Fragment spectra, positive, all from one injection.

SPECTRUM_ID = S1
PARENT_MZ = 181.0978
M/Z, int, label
181.0979, 999, C9H13N2O2+ precursor
165.0498, 12, 
159.9706, 28, 
155.1216, 11, 
154.1423, 15, 
154.1073, 10, 
153.1354, 46, 
153.1040, 119, C8H13N2O+ (loss of CO)
153.0667, 44, C7H9N2O2+ (loss of C2H4)
138.1053, 17, 
125.0707, 318, C6H9N2O+ (loss of C3H4O)
123.0473, 18, 
120.9415, 15, 
111.9684, 8, 
98.0600, 10, 
84.0434, 56, 
Assignment: Composition C9H13N2O2+; not identified further. A better scan would help confirm this. Estimated probability 0.97. Retention time: 1.9 min.

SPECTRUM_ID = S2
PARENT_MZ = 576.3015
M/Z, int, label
576.3005, 496, C28H42N5O8+ precursor
574.3147, 38, 
573.3127, 63, 
500.2369, 58, 
468.7482, 79, 
468.2460, 133, C21H34N5O7+
428.2166, 93, 
420.2215, 138, C26H30NO4+
419.7211, 258, 
405.7242, 58, 
363.1786, 150, C15H27N2O8+
350.2044, 53, C13H28N5O6+
331.1625, 124, C13H23N4O6+
315.1742, 182, 
314.1719, 999, C14H24N3O5+
267.1313, 48, 
266.1255, 289, 
259.1371, 40, 
249.0986, 84, 
245.1311, 103, C14H17N2O2+
235.1185, 201, 
217.1209, 269, C12H15N3O+•
217.0817, 35, 
216.1234, 73, C10H18NO4+
216.1024, 34, 
213.1246, 172, C10H17N2O3+
207.1240, 55, 
198.1156, 35, 
181.0994, 40, 
166.0636, 54, 
155.0938, 206, C6H11N4O+
138.0660, 38, 
120.0809, 47, 
110.0719, 286, C5H8N3+
101.0715, 47, C4H9N2O+
84.0439, 59, C4H6NO+
Assignment: Tentative composition C28H42N5O8+. A better scan would help confirm this. Estimated probability 0.62. Retention time: 1.9 min.

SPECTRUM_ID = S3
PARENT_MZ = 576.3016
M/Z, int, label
576.3008, 581, C28H42N5O8+ precursor
574.3181, 26, 
573.3128, 79, 
524.3091, 30, 
500.2351, 42, 
468.7484, 85, 
468.2469, 140, C21H34N5O7+
428.2159, 84, C18H30N5O7+
420.7212, 45, 
420.2230, 135, 
419.7216, 277, 
406.2242, 32, 
405.7235, 60, 
363.1779, 119, C15H27N2O8+
331.1626, 78, C13H23N4O6+
316.1762, 26, 
315.1743, 155, 
314.1720, 999, C14H24N3O5+
267.1302, 36, 
266.1256, 204, 
259.1379, 32, 
249.0992, 55, 
245.1283, 64, C14H17N2O2+
235.1200, 128, 
226.1172, 25, 
221.1041, 21, 
217.1201, 261, C9H17N2O4+
216.1236, 23, 
213.1245, 120, C10H17N2O3+
207.1246, 51, 
166.0613, 28, 
155.0932, 146, C6H11N4O+
120.0821, 44, 
110.0720, 178, C5H8N3+
101.0717, 31, 
84.0453, 35, 
Assignment: Tentative composition C28H42N5O8+. A better scan would help confirm this. Estimated probability 0.61. Retention time: 1.9 min.

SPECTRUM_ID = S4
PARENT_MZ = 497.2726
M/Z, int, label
497.2745, 124, C22H37N6O7+ precursor
343.1963, 22, 
331.0623, 42, 
303.0716, 24, 
285.0643, 21, 
268.1659, 42, C13H22N3O3+
240.1733, 37, 
231.1196, 72, 
230.1140, 999, C9H16N3O4+
229.1042, 26, 
213.0883, 53, 
181.0934, 31, 
155.0815, 205, C7H11N2O2+
128.0889, 20, 
127.0877, 222, C6H11N2O+
86.0956, 66, C5H12N+
Assignment: [M+H]+ of C22H36N6O7; a weak lead is CCC(C)C(NC(=O)C1CCCN1C(=O)CN)C(=O)N1CCCC1C(=O)NC(CC(N)=O)C(=O)O or something close to it. Likely class: Polypeptides. Estimated probability 0.52. Retention time: 1.9 min.
Chance of each structure for C22H36N6O7 [M+H]+: CCC(C)C(NC(=O)C1CCCN1C(=O)CN)C(=O)N1CCCC1C(=O)NC(CC(N)=O)C(=O)O, p=30%; CC(C)CC(NC(=O)C1CCCN1C(=O)CN)C(=O)N1CCCC1C(=O)NC(CC(N)=O)C(=O)O (in silico), p=10%; other, p=60%

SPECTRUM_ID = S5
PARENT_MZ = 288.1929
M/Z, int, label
269.1634, 79, 
246.1331, 72, 
246.0806, 66, 
245.1312, 215, 
231.1312, 70, 
229.1549, 107, C11H21N2O3+ (loss of C2H5NO)
228.0988, 86, 
227.1546, 87, 
226.1174, 79, 
225.7644, 68, 
217.1290, 117, 
217.0791, 101, 
212.1371, 108, 
199.0698, 105, 
184.1565, 80, 
175.1054, 86, 
171.1129, 248, C8H15N2O2+
170.0610, 86, 
158.0938, 72, C6H12N3O2+
157.1326, 66, 
157.0994, 390, 
143.1187, 419, C7H15N2O+
132.1021, 178, C6H14NO2+
129.1041, 999, 
128.1075, 89, C7H14NO+
121.0852, 114, 
120.0810, 397, 
116.0717, 117, C5H10NO2+
110.0721, 203, C5H8N3+
106.0505, 126, C3H8NO3+
102.0545, 77, C4H8NO2+
87.0999, 112, 
86.0976, 803, C5H12N+
84.9605, 75, 
84.0809, 159, C5H10N+
84.0456, 369, C4H6NO+
Assignment: Ion C13H26N3O4+, likely [M+H]+ of C13H25N3O4; structure open. Estimated probability 0.94. Retention time: 1.9 min.
Chance of each structure for C13H25N3O4 [M+H]+: Gly-Val-Ile, CCC(C)C(NC(=O)C(NC(=O)CN)C(C)C)C(=O)O, p=6%; Gly-Val-Leu, CC(C)CC(NC(=O)C(NC(=O)CN)C(C)C)C(=O)O, p=4%; other, p=90%

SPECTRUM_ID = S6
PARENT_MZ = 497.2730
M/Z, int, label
497.2735, 69, C22H37N6O7+ precursor
343.1966, 21, 
308.1616, 26, 
268.1680, 43, 
259.1160, 97, C8H15N6O4+
240.1695, 34, 
231.1185, 63, 
230.1143, 999, C9H16N3O4+
213.0907, 47, 
155.0816, 163, C7H11N2O2+
129.1039, 28, 
127.0860, 207, 
110.0706, 23, 
86.0963, 40, 
Assignment: [M+H]+ of C22H36N6O7; a weak lead is CCC(C)C(NC(=O)C1CCCN1C(=O)CN)C(=O)N1CCCC1C(=O)NC(CC(N)=O)C(=O)O or something close to it. Likely class: Polypeptides. Estimated probability 0.52. Retention time: 1.9 min.
Chance of each structure for C22H36N6O7 [M+H]+: CCC(C)C(NC(=O)C1CCCN1C(=O)CN)C(=O)N1CCCC1C(=O)NC(CC(N)=O)C(=O)O, p=30%; CC(C)CC(NC(=O)C1CCCN1C(=O)CN)C(=O)N1CCCC1C(=O)NC(CC(N)=O)C(=O)O (in silico), p=10%; other, p=60%

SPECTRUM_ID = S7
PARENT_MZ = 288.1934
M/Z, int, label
277.1130, 65, 
268.1260, 54, 
245.1300, 140, 
242.1919, 51, 
235.1476, 52, 
225.1229, 81, C11H17N2O3+ (loss of C2H9NO)
218.1396, 59, C10H20NO4+ (loss of C3H6N2)
217.1395, 139, 
198.1010, 58, 
195.1145, 106, C10H15N2O2+ (loss of C3H11NO2)
184.1267, 58, 
180.1065, 66, 
176.1140, 54, 
175.1120, 68, C12H15O+
171.1144, 266, C8H15N2O2+
168.0801, 71, 
158.0975, 57, C11H12N+
157.0961, 72, 
143.1174, 185, C7H15N2O+
130.1245, 92, 
129.1030, 401, C6H13N2O+
120.0811, 236, 
118.0822, 61, 
116.0688, 206, 
112.1140, 76, 
110.0728, 124, 
106.0508, 78, C3H8NO3+
103.0534, 58, C8H7+
91.0541, 58, C7H7+
87.1014, 64, 
86.0967, 999, C5H12N+
84.9564, 116, 
84.0445, 130, C4H6NO+
83.0633, 55, 
83.0415, 55, 
82.0536, 49, 
Assignment: Ion C13H26N3O4+, likely [M+H]+ of C13H25N3O4; structure open. Likely class: Polypeptides. Estimated probability 0.90. Retention time: 1.9 min.
Chance of each structure for C13H25N3O4 [M+H]+: Leu-Gly-Val, CC(C)CC(N)C(=O)NCC(=O)NC(C(=O)O)C(C)C, p=26%; Ile-Gly-Val, CCC(C)C(N)C(=O)NCC(=O)NC(C(=O)O)C(C)C, p=17%; other, p=57%

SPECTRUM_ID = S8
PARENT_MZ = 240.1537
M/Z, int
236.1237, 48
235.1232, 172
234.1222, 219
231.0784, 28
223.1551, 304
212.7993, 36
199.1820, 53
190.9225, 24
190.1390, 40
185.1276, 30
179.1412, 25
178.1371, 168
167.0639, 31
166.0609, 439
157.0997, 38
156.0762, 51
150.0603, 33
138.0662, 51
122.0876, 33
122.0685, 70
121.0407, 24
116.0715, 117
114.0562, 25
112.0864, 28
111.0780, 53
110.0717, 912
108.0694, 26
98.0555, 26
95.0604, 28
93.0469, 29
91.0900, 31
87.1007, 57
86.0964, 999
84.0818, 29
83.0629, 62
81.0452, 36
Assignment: Low-mass fragments fit 86.0964 C5H12N+. Often a marker: 86.0964 (leucine or isoleucine immonium); isomers are possible. Retention time: 1.9 min.

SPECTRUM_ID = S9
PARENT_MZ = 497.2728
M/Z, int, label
497.2728, 118, C22H37N6O7+ precursor
495.2557, 22, 
494.2681, 37, 
365.2189, 22, 
268.1653, 55, 
260.1230, 61, 
259.1166, 328, C8H15N6O4+
240.1684, 57, C7H22N5O4+
231.1146, 66, C13H15N2O2+
230.1147, 999, C9H16N3O4+
213.0874, 29, 
181.0995, 27, 
155.0827, 177, C7H11N2O2+
152.0723, 26, 
127.0878, 178, C6H11N2O+
120.0816, 26, 
86.0968, 56, C5H12N+
84.0805, 49, C5H10N+
Assignment: [M+H]+ of C22H36N6O7; a weak lead is CCC(C)C(NC(=O)C1CCCN1C(=O)CN)C(=O)N1CCCC1C(=O)NC(CC(N)=O)C(=O)O or something close to it. Likely class: Polypeptides. Estimated probability 0.52. Retention time: 2.0 min.
Chance of each structure for C22H36N6O7 [M+H]+: CCC(C)C(NC(=O)C1CCCN1C(=O)CN)C(=O)N1CCCC1C(=O)NC(CC(N)=O)C(=O)O, p=30%; CC(C)CC(NC(=O)C1CCCN1C(=O)CN)C(=O)N1CCCC1C(=O)NC(CC(N)=O)C(=O)O (in silico), p=10%; other, p=60%

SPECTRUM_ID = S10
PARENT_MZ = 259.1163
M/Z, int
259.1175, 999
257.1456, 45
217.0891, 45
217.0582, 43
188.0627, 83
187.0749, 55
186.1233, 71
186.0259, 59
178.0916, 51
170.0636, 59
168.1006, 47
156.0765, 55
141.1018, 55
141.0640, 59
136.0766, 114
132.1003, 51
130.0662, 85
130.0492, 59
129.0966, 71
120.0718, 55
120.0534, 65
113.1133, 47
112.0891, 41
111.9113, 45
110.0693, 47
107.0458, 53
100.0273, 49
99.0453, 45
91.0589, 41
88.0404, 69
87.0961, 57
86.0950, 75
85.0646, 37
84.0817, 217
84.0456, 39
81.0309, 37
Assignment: Low-mass fragments fit 130.0662 C9H8N+, 88.0404 C3H6NO2+, 84.0817 C5H10N+, 84.0456 C4H6NO+. Often a marker: 130.0662 (indole methylene), 84.0817 (lysine or pipecolate immonium), 84.0456 (glutamate or glutamine fragment); isomers are possible. Retention time: 2.0 min.

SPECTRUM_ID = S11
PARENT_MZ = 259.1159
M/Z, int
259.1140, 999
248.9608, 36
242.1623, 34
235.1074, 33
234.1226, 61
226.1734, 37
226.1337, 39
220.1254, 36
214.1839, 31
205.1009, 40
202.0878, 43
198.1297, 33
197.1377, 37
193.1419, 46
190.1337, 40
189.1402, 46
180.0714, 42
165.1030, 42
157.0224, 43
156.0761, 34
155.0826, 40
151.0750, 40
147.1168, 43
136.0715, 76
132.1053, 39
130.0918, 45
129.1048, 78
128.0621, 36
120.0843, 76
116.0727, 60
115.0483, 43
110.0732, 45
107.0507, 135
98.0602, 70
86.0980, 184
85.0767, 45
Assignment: Low-mass fragments fit 107.0507 C7H7O+, 85.0767 C4H9N2+. Retention time: 2.0 min.

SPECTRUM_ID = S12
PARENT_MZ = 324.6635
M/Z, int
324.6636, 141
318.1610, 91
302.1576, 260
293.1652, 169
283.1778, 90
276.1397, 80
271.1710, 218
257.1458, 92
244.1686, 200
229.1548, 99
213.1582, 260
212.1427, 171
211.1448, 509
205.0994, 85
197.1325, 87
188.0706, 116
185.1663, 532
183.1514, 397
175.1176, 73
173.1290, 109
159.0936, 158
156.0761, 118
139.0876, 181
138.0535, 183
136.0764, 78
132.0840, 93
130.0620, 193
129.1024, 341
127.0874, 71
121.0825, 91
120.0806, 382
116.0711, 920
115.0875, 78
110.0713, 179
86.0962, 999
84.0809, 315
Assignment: Low-mass fragments fit 116.0711 C5H10NO2+, 115.0875 C5H11N2O+, 86.0962 C5H12N+, 84.0809 C5H10N+. Often a marker: 86.0962 (leucine or isoleucine immonium), 84.0809 (lysine or pipecolate immonium); isomers are possible. Retention time: 2.0 min.

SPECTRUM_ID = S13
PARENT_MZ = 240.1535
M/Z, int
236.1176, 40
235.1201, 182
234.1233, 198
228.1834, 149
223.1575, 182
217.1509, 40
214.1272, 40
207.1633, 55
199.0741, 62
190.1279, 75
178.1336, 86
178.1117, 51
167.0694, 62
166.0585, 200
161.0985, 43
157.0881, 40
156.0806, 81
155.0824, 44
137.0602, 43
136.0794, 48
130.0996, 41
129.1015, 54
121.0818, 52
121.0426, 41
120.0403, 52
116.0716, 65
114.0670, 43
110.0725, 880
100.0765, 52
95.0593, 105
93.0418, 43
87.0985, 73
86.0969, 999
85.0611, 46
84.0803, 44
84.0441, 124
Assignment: Low-mass fragments fit 86.0969 C5H12N+. Often a marker: 86.0969 (leucine or isoleucine immonium); isomers are possible. Retention time: 2.0 min.

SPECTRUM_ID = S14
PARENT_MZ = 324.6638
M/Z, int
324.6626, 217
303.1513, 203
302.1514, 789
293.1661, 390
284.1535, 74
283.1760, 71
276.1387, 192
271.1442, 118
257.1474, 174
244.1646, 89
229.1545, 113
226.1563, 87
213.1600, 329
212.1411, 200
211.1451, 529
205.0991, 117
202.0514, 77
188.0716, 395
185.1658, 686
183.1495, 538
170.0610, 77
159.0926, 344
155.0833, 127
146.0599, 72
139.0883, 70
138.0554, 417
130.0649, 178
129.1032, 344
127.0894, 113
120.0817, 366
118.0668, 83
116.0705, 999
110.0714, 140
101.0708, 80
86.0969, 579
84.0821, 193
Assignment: Low-mass fragments fit 118.0668 C8H8N+, 116.0705 C5H10NO2+, 101.0708 C4H9N2O+, 86.0969 C5H12N+, 84.0821 C5H10N+. Often a marker: 86.0969 (leucine or isoleucine immonium), 84.0821 (lysine or pipecolate immonium); isomers are possible. Retention time: 2.0 min.

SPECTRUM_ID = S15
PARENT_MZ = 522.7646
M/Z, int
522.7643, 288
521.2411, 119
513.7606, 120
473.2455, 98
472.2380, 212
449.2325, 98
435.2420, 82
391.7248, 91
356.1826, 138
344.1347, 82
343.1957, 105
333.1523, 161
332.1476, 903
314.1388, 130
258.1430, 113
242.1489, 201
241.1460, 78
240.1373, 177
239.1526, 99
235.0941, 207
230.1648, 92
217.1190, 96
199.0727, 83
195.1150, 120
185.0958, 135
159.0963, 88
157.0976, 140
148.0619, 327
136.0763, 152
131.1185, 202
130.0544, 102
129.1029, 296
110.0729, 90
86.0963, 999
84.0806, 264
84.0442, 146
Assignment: Low-mass fragments fit 86.0963 C5H12N+, 84.0806 C5H10N+, 84.0442 C4H6NO+. Often a marker: 86.0963 (leucine or isoleucine immonium), 84.0806 (lysine or pipecolate immonium); isomers are possible. Retention time: 2.0 min.

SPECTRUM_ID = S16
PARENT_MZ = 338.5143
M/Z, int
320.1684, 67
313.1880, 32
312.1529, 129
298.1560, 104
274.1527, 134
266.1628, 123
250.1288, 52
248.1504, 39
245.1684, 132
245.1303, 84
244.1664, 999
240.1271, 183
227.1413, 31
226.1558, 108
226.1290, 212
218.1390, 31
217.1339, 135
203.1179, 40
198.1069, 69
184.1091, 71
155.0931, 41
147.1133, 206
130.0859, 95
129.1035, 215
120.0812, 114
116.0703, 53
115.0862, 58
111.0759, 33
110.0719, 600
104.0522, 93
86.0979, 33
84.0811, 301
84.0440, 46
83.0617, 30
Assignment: Low-mass fragments fit 129.1035 C6H13N2O+, 116.0703 C5H10NO2+, 115.0862 C5H11N2O+, 84.0811 C5H10N+. Often a marker: 84.0811 (lysine or pipecolate immonium); isomers are possible. Retention time: 2.0 min.

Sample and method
Species named by the depositors: Homo sapiens
Instrument: maXis
Setting: anaerobic
Medium: tryptic soy broth
Material: culture supernatant
Extract: SPE, 100% methanol elution
Strain: Clostridium clostridioforme 2 1 49FAA
Method: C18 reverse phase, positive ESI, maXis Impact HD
Project: HMP cultures full set
MassIVE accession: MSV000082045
